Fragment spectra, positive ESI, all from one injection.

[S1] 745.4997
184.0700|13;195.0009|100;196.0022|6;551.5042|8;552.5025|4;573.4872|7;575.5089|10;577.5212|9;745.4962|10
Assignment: The ion is C38H75NaO10P+. Elutes at 12.3 min.

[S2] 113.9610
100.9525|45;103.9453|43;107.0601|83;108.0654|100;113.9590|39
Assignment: Likely inorganic or metal-containing ion. This scan alone may not settle the call. Estimated probability 0.63. Elutes at 12.5 min.

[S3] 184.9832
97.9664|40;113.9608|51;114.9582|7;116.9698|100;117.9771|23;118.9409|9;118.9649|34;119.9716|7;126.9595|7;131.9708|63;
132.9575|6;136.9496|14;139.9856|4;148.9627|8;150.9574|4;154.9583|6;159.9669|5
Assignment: Likely inorganic or metal-containing ion. Estimated probability 0.80. Elutes at 12.5 min.

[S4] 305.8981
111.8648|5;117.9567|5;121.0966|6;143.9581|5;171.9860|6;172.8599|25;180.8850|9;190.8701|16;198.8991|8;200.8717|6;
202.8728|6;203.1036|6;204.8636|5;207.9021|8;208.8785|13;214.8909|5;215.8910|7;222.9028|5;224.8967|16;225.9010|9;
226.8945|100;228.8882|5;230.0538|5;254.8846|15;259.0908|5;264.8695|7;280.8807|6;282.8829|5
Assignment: Likely inorganic or metal-containing ion. Estimated probability 0.65. Elutes at 12.5 min.

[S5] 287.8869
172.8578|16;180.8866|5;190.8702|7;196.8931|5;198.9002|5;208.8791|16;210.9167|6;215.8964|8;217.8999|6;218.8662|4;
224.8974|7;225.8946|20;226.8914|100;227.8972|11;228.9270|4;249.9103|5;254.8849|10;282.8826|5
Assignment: Likely inorganic or metal-containing ion. Estimated probability 0.80. Elutes at 12.6 min.

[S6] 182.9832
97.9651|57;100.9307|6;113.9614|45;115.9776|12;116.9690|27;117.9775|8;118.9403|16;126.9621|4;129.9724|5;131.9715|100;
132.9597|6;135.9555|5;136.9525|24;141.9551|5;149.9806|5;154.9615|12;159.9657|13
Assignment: Likely inorganic or metal-containing ion. Estimated probability 0.80. Elutes at 12.6 min.

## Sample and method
Source: Atta texana
Mass spectrometer: maXis
Method: C18 reversed phase LC, maXis Q-TOF, ESI positive
Material: fungus garden
Extract: dichloromethane-methanol (2:1)
Setting: fungus garden layer A
Title: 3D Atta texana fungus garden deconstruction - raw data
